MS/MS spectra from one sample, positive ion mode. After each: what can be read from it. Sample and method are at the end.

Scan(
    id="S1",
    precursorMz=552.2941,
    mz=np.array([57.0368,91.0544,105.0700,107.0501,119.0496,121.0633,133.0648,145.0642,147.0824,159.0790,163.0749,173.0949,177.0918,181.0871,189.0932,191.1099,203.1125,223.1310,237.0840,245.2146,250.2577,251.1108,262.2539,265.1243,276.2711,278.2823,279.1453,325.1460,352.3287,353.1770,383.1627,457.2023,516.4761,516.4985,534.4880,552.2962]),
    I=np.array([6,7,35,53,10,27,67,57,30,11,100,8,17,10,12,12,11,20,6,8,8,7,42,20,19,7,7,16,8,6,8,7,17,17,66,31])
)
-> Best ion formula, uncertain: C32H42NO7+. A better scan would help confirm this. Retention 644 s.
Assigned peaks: 552.2962: precursor | 457.2023: C29H29O5+ loss of C3H13NO2 | 353.1770: C22H25O4+ loss of C10H17NO3 | 325.1460: C20H21O4+ | 279.1453: C12H23O7+ | 265.1243: C18H17O2+ | 262.2539: C18H32N+ | 181.0871: C10H13O3+ | 177.0918: C11H13O2+ | 163.0749: C10H11O2+ | 145.0642: C10H9O+ | 133.0648: C9H9O+ | 119.0496: C8H7O+ | 107.0501: C7H7O+ | 105.0700: C8H9+ | 91.0544: C7H7+

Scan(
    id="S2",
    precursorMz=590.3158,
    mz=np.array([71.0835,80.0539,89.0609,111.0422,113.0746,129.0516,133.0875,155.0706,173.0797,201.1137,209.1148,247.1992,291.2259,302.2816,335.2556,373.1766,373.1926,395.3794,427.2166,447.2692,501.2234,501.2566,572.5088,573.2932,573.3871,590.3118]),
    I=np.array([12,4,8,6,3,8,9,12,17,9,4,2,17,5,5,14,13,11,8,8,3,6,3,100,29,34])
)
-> Likely formula C28H44O12 ([M+NH4]+, ion C28H48NO12+). A better scan would help confirm this. Retention 645 s.
Assigned peaks: 590.3118: precursor | 573.2932: C28H45O12+ loss of NH3 | 427.2166: C18H35O11+ loss of C10H13NO | 201.1137: C10H17O4+ | 155.0706: C8H11O3+ | 89.0609: C4H9O2+

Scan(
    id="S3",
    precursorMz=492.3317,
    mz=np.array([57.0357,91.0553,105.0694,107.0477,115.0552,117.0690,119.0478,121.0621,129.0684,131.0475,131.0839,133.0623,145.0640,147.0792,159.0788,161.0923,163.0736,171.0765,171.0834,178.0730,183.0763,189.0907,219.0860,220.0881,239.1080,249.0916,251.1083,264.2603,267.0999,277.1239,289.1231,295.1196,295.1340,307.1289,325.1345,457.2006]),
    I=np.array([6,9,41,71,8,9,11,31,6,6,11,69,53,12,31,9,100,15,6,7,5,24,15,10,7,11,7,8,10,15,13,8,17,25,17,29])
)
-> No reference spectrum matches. No confident formula. Low-mass fragments fit 115.0552 C9H7+, 105.0694 C8H9+, 91.0553 C7H7+. Retention 646 s.

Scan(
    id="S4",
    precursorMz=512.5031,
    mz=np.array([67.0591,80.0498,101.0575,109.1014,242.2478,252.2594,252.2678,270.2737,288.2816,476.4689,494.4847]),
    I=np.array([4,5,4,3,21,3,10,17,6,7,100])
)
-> Best ion formula, uncertain: C32H66NO3+. A better scan would help confirm this. Much of the strong signal is not assigned to this ion. Retention 646 s.

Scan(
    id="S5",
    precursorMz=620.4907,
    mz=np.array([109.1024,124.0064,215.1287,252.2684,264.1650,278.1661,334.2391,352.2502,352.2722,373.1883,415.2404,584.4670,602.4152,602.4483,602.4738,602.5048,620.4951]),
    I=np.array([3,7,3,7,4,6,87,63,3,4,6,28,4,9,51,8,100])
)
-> Best ion formula, uncertain: C34H70NO6S+. A better scan would help confirm this. Retention 646 s.
Assigned peaks: 620.4951: precursor | 352.2502: C17H38NO4S+ | 252.2684: C17H34N+ | 124.0064: C2H6NO3S+
Ranked candidates for C34H69NO6S [M+H]+: Sulfobacin A, CC(C)CCCCCCCCCCCC(O)CC(=O)NC(CS(=O)(=O)O)C(O)CCCCCCCCCCCC(C)C (0.29) | other (0.71)

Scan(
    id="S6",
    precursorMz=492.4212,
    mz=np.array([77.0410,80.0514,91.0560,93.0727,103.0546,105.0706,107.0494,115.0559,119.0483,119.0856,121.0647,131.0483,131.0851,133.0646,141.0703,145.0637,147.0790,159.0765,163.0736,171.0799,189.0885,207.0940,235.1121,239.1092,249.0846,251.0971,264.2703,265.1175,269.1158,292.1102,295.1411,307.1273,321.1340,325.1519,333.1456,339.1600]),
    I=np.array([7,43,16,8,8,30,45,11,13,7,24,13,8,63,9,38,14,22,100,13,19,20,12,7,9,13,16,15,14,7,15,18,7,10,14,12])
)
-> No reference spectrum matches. No confident formula. Low-mass fragments fit 159.0765 C6H11N2O3+, 141.0703 C11H9+, 131.0851 C10H11+, 119.0856 C9H11+, 105.0706 C8H9+, 103.0546 C8H7+. Retention 648 s.

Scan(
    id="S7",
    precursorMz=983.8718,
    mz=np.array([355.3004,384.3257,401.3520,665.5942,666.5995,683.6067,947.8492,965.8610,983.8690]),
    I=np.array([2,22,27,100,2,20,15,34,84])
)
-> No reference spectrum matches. No confident formula. Neutral losses: H2O to 965.8610, 2 H2O to 947.8492. Retention 649 s.

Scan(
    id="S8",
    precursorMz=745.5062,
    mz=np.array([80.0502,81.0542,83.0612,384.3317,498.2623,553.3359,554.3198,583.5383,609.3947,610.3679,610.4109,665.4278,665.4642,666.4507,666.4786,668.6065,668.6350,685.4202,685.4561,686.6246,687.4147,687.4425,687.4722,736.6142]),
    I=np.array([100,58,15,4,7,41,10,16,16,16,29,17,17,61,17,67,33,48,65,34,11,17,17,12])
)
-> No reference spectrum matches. No confident formula. Low-mass fragments fit 83.0612 C4H7N2+, 80.0502 C5H6N+. Retention 651 s.

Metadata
Source given for the study: unidentified soil organisms
Mass spectrometer: TripleTOF 5600
This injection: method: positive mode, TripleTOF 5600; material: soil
Study: Nitrogen deposition soil samples
